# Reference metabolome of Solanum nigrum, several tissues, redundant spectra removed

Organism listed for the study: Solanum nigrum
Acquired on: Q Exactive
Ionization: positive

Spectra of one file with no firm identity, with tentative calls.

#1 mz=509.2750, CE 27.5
69.0343[62] C4H5O+
81.0342[73] C5H5O+
81.0707[54] C6H9+
85.0291[100] C4H5O2+
87.0084[46] C3H3O3+
93.0705[45] C7H9+
95.0860[42] C7H11+
97.0290[44] C5H5O2+
105.0704[45] C8H9+
109.0289[66] C6H5O2+
119.0859[49] C9H11+
127.0393[81] C6H7O3+
133.1015[59] C10H13+
243.2106[48] C18H27+
Which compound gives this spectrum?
Best ion formula, uncertain: C27H41O9+. (p = 0.63)

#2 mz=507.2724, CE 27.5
67.0551[46] C5H7+
69.0708[13] C5H9+
79.0549[29] C6H7+
81.0706[37] C6H9+
91.0548[15] C7H7+
93.0705[31] C7H9+
95.0861[35] C7H11+
98.9847[47] H4O4P+
105.0705[14] C8H9+
107.0860[19] C8H11+
109.1018[13] C8H13+
121.1015[14] C9H13+
155.0106[19] C3H8O5P+
335.2582[100] C21H35O3+ (loss of C3H9O6P)
Best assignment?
Likely the lipid LPG 18:3 (C24H43O9P, [M+H]+). (p = 0.90)

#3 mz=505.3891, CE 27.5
55.0551[31] C4H7+
57.0708[12] C4H9+
67.0551[32] C5H7+
69.0707[36] C5H9+
79.0550[20] C6H7+
81.0706[42] C6H9+
83.0862[30] C6H11+
91.0549[14] C7H7+
93.0705[27] C7H9+
95.0861[12] C7H11+
97.1018[20] C7H13+
107.0860[14] C8H11+
149.1327[12] C11H17+
505.3891[100] precursor
Best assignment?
Best ion formula, uncertain: C31H53O5+.

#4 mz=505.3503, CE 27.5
55.0551[15] C4H7+
57.0708[35] C4H9+
67.0551[23] C5H7+
69.0707[15] C5H9+
71.0864[22] C5H11+
79.0549[13] C6H7+
81.0342[67] C5H5O+
81.0706[25] C6H9+
83.0862[23] C6H11+
91.0548[14] C7H7+
95.0498[18] C6H7O+
95.0862[22] C7H11+
193.1225[24] C12H17O2+
505.3485[100] precursor
What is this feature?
Best ion formula, uncertain: C28H50NaO6+.

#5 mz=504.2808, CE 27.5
85.0292[9] C4H5O2+
86.0607[18] C4H8NO+
98.0970[9] C6H12N+
105.0703[9] C8H9+
109.1017[8] C8H13+
116.1074[25] C6H14NO+
119.0858[12] C9H11+
142.0865[11] C7H12NO2+
147.1169[15] C11H15+
203.1797[30] C15H23+
226.1438[32] C12H20NO3+
244.1545[100] C12H22NO4+
342.2277[35] C18H32NO5+ (loss of C6H10O5)
406.2072[8] C18H32NO9+ (loss of C6H10O)
Best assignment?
Best ion formula, uncertain: C24H42NO10+. (p = 0.81)

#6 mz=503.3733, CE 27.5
55.0551[31] C4H7+
57.0708[12] C4H9+
67.0551[12] C5H7+
69.0707[35] C5H9+
81.0342[73] C5H5O+
81.0707[10] C6H9+
83.0862[42] C6H11+
91.0549[18] C7H7+
95.0497[20] C6H7O+
97.1018[24] C7H13+
105.0704[12] C8H9+
119.0859[10] C9H11+
193.1225[33] C12H17O2+
503.3734[100] precursor
What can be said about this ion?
Best ion formula, uncertain: C31H51O5+. (p = 0.90)

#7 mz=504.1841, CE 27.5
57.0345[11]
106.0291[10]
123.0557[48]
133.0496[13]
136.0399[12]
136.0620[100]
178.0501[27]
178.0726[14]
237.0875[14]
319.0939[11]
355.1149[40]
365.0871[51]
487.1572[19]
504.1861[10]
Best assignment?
Fragments with one fitting formula: 136.0620 C5H6N5+, 123.0557 C6H7N2O+. Possible markers: 136.0620 (protonated adenine). Candidate ion formulas, none certain: C21H26N7O8+ (96% of fragment height). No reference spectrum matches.

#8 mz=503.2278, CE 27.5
67.0551[67] C5H7+
69.0343[47] C4H5O+
79.0550[52] C6H7+
81.0343[100] C5H5O+
81.0706[66] C6H9+
91.0549[71] C7H7+
93.0705[49] C7H9+
95.0862[44] C7H11+
105.0704[48] C8H9+
107.0497[54] C7H7O+
109.0288[54] C6H5O2+
129.0701[50] C10H9+
145.0651[35] C10H9O+
503.2263[91] precursor
Identity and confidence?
Best ion formula, uncertain: C27H35O9+. (p = 0.69)

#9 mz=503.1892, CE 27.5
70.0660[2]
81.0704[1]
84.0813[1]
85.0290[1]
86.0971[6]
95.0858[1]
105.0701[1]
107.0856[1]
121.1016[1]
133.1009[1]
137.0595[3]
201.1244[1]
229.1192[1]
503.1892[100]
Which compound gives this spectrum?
Fragments with one fitting formula: 121.1016 C9H13+, 107.0856 C8H11+, 105.0701 C8H9+, 95.0858 C7H11+, 86.0971 C5H12N+, 85.0290 C4H5O2+, 84.0813 C5H10N+, 81.0704 C6H9+. Possible markers: 86.0971 (leucine or isoleucine immonium), 84.0813 (lysine or pipecolate immonium). Formula: undetermined. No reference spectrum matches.

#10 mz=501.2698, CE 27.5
67.0551[17] C5H7+
79.0550[15] C6H7+
81.0706[24] C6H9+
91.0549[17] C7H7+
93.0706[22] C7H9+
95.0863[17] C7H11+
105.0705[17] C8H9+
131.0858[16] C10H11+
145.1014[18] C11H13+
163.1120[16] C11H15O+
247.1691[19] C16H23O2+
265.1796[17]
321.2062[100] C19H29O4+ (loss of C6H12O6)
339.2168[51] C19H31O5+ (loss of C6H10O5)
Best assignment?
Ion C25H41O10+, likely [M+H]+ of C25H40O10; structure open. Class: Fatty Acyls. (p = 0.85)

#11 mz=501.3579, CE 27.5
55.0552[16] C4H7+
67.0551[48] C5H7+
69.0707[13] C5H9+
79.0549[53] C6H7+
81.0706[59] C6H9+
91.0549[25] C7H7+
93.0705[66] C7H9+
95.0862[20] C7H11+
105.0704[14] C8H9+
107.0860[20] C8H11+
121.1015[28] C9H13+
149.1326[15] C11H17+
159.1170[11] C12H15+
501.3581[100] precursor
Identity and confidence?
Best ion formula, uncertain: C31H49O5+.

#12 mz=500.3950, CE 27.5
55.0551[20] C4H7+
57.0344[15] C3H5O+
57.0709[9] C4H9+
67.0551[80] C5H7+
69.0707[25] C5H9+
81.0705[14] C6H9+
83.0862[23] C6H11+
95.0861[6] C7H11+
97.1018[14] C7H13+
109.1016[70] C8H13+
173.1172[21] C9H17O3+
229.1436[100] C12H21O4+
311.2582[68] C19H35O3+ (loss of C9H19NO3)
465.3579[69] C28H49O5+ (loss of H2O + NH3)
Identity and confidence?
Ion C28H54NO6+, likely [M+NH4]+ of C28H50O6; structure open. (p = 0.97)

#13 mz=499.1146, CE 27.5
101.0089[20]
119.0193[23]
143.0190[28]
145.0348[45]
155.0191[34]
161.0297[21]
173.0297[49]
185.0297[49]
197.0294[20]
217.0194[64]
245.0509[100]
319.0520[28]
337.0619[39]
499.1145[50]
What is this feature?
Losses from the precursor: C6H10O5 to 337.0619, C6H12O6 to 319.0520. Candidate ion formulas, none certain: C22H24N2NaO8S+ (96% of fragment height). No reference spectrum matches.

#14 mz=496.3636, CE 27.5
67.0551[100] C5H7+
79.0550[32] C6H7+
81.0706[36] C6H9+
89.0604[15]
91.0549[19] C7H7+
93.0704[28] C7H9+
95.0862[27] C7H11+
107.0860[15] C8H11+
109.1016[67] C8H13+
121.1012[19] C9H13+
173.1175[20] C9H17O3+
229.1439[90] C12H21O4+
307.2269[92] C19H31O3+ (loss of C9H19NO3)
461.3253[44]
Annotation?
Best ion formula, uncertain: C28H50NO6+.

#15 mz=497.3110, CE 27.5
69.0707[53] C5H9+
81.0706[63] C6H9+
95.0496[21] C6H7O+
99.0809[24] C6H11O+
107.0860[33] C8H11+
125.0963[45] C8H13O+
143.1067[20] C8H15O2+
351.1956[26]
369.2057[21]
407.2581[23] C27H35O3+ (loss of H10O5)
425.2686[47] C27H37O4+ (loss of H8O4)
443.2791[52] C27H39O5+ (loss of 3 H2O)
461.2903[22] C27H41O6+ (loss of 2 H2O)
497.3111[100] precursor
Best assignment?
Ion C27H45O8+, likely [M+H]+ of C27H44O8; structure open. (p = 0.83).
Possible structures for C27H44O8 [M+H]+ (probability): Turkesterone, CC(C)(O)CCC(O)C(C)(O)C1CCC2(O)C3=CC(=O)C4CC(O)C(O)CC4(C)C3C(O)CC12C: 0.10 | CC(C)(O)CCC(O)C(C)(O)C1CCC2(O)C3=CC(=O)C4(O)CC(O)C(O)CC4(C)C3CCC12C: 0.06 | none of these: 0.84

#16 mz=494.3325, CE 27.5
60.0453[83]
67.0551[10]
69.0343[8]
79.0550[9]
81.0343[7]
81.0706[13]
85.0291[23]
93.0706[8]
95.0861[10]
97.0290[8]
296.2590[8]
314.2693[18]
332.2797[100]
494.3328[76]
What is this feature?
Losses from the precursor: C6H10O5 to 332.2797, C6H12O6 to 314.2693. Fragments with one fitting formula: 97.0290 C5H5O2+, 95.0861 C7H11+, 93.0706 C7H9+, 85.0291 C4H5O2+, 81.0706 C6H9+, 79.0550 C6H7+. Formula: undetermined. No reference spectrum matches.

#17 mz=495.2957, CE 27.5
67.0551[34] C5H7+
79.0550[33] C6H7+
81.0342[68] C5H5O+
81.0706[40] C6H9+
83.0863[27] C6H11+
85.0291[34] C4H5O2+
91.0548[42] C7H7+
93.0705[24] C7H9+
95.0497[34] C6H7O+
105.0704[31] C8H9+
119.0860[26] C9H11+
193.1226[58] C12H17O2+
211.1330[82] C12H19O3+
495.2957[100] precursor
Identity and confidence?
Best ion formula, uncertain: C27H43O8+. (p = 0.83)

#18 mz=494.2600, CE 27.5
81.0706[4]
85.0655[7] C5H9O+
93.0705[6] C7H9+
95.0862[5] C7H11+
99.0811[4] C6H11O+
107.0860[7] C8H11+
109.1016[14] C8H13+
119.0860[4] C9H11+
135.1170[20] C10H15+
149.1327[6] C11H17+
153.1276[13] C10H17O+
175.1484[9] C13H19+
211.1694[100] C13H23O2+
332.0851[9]
Which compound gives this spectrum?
Ion C22H40NO11+, likely [M+NH4]+ of C22H36O11; structure open. (p = 0.87)

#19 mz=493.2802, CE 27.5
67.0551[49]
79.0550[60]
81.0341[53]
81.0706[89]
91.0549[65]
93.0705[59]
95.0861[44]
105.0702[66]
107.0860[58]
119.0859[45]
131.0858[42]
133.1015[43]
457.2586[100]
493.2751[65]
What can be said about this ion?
Candidate ion formulas, none certain: C27H41O8+ (91% of fragment height). If C27H41O8+: fragment formulas: 457.2586 C27H37O6+, 133.1015 C10H13+, 131.0858 C10H11+, 119.0859 C9H11+, 107.0860 C8H11+, 105.0702 C8H9+, 95.0861 C7H11+, 93.0705 C7H9+, 91.0549 C7H7+, 81.0706 C6H9+, 81.0341 C5H5O+, 79.0550 C6H7+, 67.0551 C5H7+. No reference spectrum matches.

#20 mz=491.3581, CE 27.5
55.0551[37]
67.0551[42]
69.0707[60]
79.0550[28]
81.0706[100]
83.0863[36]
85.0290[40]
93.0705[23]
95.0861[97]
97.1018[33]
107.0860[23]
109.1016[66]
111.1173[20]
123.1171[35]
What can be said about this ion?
Candidate ion formulas, none certain: C26H51O8+ (79% of fragment height). The first would be C26H50O8 as [M+H]+. If C26H51O8+: fragments: 123.1171 C9H15+, 111.1173 C8H15+, 109.1016 C8H13+, 107.0860 C8H11+, 97.1018 C7H13+, 95.0861 C7H11+, 93.0705 C7H9+, 85.0290 C4H5O2+, 83.0863 C6H11+, 81.0706 C6H9+, 79.0550 C6H7+, 69.0707 C5H9+, 67.0551 C5H7+, 55.0551 C4H7+. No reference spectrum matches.

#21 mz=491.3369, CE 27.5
67.0551[6] C5H7+
79.0550[6] C6H7+
81.0706[8] C6H9+
93.0704[6] C7H9+
95.0861[5] C7H11+
107.0496[5] C7H7O+
109.1016[8] C8H13+
119.0860[4] C9H11+
121.0651[5] C8H9O+
123.1171[7] C9H15+
137.0962[12] C9H13O+
165.0912[100] C10H13O2+
385.2375[5]
459.2744[13]
What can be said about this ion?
Ion C29H47O6+, likely [M+H]+ of C29H46O6; structure open. (p = 0.79).
Possible structures for C29H46O6 [M+H]+ (probability): Cc1c(C)c2c(c(C)c1O)CCC(C)(CCCC(C)CCCC(C)CCCC(C(=O)O)C(=O)O)O2 (in silico): 0.09 | Cc1c(C)c2c(c(C)c1O)CCC(C)(CCCC(C)CCCC(CCCC(C)C(=O)O)C(=O)O)O2 (in silico): 0.04 | Cc1c(C)c2c(c(C)c1O)CCC(C)(CCCC(CCCC(C)CCCC(C)C(=O)O)C(=O)O)O2 (in silico): 0.03 | none of these: 0.84

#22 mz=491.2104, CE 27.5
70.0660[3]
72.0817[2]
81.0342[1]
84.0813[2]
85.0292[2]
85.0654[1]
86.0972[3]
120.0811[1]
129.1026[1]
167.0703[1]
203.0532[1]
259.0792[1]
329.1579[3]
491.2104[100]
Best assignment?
Losses from the precursor: C6H10O5 to 329.1579. Fragments with one fitting formula: 129.1026 C6H13N2O+, 120.0811 C8H10N+, 86.0972 C5H12N+, 85.0654 C5H9O+, 84.0813 C5H10N+, 81.0342 C5H5O+. Possible markers: 120.0811 (phenylalanine immonium), 86.0972 (leucine or isoleucine immonium), 84.0813 (lysine or pipecolate immonium). Formula: undetermined. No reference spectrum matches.

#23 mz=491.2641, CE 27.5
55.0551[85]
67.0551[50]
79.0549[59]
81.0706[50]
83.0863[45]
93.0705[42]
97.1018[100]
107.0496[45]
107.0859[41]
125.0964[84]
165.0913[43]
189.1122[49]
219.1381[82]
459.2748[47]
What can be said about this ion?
Fragments with one fitting formula: 125.0964 C8H13O+, 107.0859 C8H11+, 107.0496 C7H7O+, 97.1018 C7H13+, 93.0705 C7H9+, 83.0863 C6H11+, 81.0706 C6H9+, 79.0549 C6H7+. Formula: undetermined. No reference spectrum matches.

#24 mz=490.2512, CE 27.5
69.0707[10] C5H9+
74.0609[10] C3H8NO+
84.0451[23] C4H6NO+
86.0971[100] C5H12N+
113.0714[10] C5H9N2O+
141.0660[46] C6H9N2O2+
143.1181[33] C7H15N2O+
144.0658[21] C6H10NO3+
162.0764[39] C6H12NO4+
198.0876[22] C8H12N3O3+
222.1236[9] C11H16N3O2+
283.1766[11]
301.1873[45] C13H25N4O4+ (loss of C7H11NO5)
329.1823[20]
Best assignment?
Best ion formula, uncertain: C20H36N5O9+. (p = 0.58)

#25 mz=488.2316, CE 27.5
67.0551[5] C5H7+
73.0292[9] C3H5O2+
79.0549[6] C6H7+
81.0706[6] C6H9+
86.0066[18] C3H4NS+
93.0705[7] C7H9+
111.0268[6] C6H7S+
132.0116[25] C4H6NO2S+
138.0373[38] C7H8NS+
184.0429[88] C8H10NO2S+
208.0426[7] C10H10NO2S+
338.1783[6] C18H28NO3S+ (loss of C5H10O5)
356.1892[100] C18H30NO4S+ (loss of C5H8O4)
488.2311[5] precursor
Identity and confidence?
Best ion formula, uncertain: C23H38NO8S+. (p = 0.59)

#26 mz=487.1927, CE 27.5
69.0343[13] C4H5O+
70.0659[12] C4H8N+
81.0342[24] C5H5O+
84.0816[7] C5H10N+
86.0972[10] C5H12N+
99.0444[7] C5H7O2+
145.0762[5] C9H9N2+
147.0918[5] C9H11N2+
173.0712[8] C10H9N2O+
175.0870[7] C10H11N2O+
184.0735[8]
191.0816[100] C10H11N2O2+
307.1289[24] C15H19N2O5+ (loss of C6H12O6)
325.1395[87] C15H21N2O6+ (loss of C6H10O5)
Annotation?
Ion C21H31N2O11+, likely [M+H]+ of C21H30N2O11; structure open. (p = 0.76)

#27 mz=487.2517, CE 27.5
60.0452[6] C2H6NO+
70.0659[83] C4H8N+
72.0816[3]
84.0815[17] C5H10N+
86.0971[47] C5H12N+
117.0662[9] C4H9N2O2+
129.1026[7] C6H13N2O+
143.1180[4]
145.0608[18] C5H9N2O3+
157.0611[4]
173.0923[100] C7H13N2O3+
202.0823[16] C7H12N3O4+
287.1714[14] C12H23N4O4+
315.1663[9] C13H23N4O5+ (loss of C7H12N2O3)
What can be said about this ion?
Best ion formula, uncertain: C20H35N6O8+. The call may need more than this one scan. (p = 0.57).
Possible structures for C20H34N6O8 [M+H]+ (probability): CC(NC(=O)C(N)CC(=O)O)C(=O)NCC(=O)N1CCCC1C(=O)NC(CCCCN)C(=O)O (in silico): 0.12 | none of these: 0.88

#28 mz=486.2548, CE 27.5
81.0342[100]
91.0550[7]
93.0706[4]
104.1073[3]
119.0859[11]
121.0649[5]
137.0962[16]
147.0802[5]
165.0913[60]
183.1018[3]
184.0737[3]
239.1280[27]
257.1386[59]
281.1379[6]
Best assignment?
Candidate ion formulas, none certain: C20H40NO12+ (93% of fragment height). The first would be C20H36O12 as [M+NH4]+. If C20H40NO12+: peaks explained: 257.1386 C13H21O5+, 239.1280 C13H19O4+, 165.0913 C10H13O2+, 147.0802 C10H11O+, 137.0962 C9H13O+, 121.0649 C8H9O+, 119.0859 C9H11+, 93.0706 C7H9+, 91.0550 C7H7+, 81.0342 C5H5O+. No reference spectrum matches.

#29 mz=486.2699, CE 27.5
55.0552[5] C4H7+
71.0863[6] C5H11+
83.0863[7] C6H11+
86.0608[7] C4H8NO+
96.0814[4] C6H10N+
98.0970[6] C6H12N+
116.1074[27] C6H14NO+
143.1071[4]
196.1700[6] C12H22NO+
214.1804[100] C12H24NO2+
254.1753[11] C14H24NO3+
272.1856[6] C14H26NO4+
388.1968[37] C18H30NO8+ (loss of C6H10O)
486.2719[10] precursor
What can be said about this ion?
Best ion formula, uncertain: C24H40NO9+. (p = 0.57)
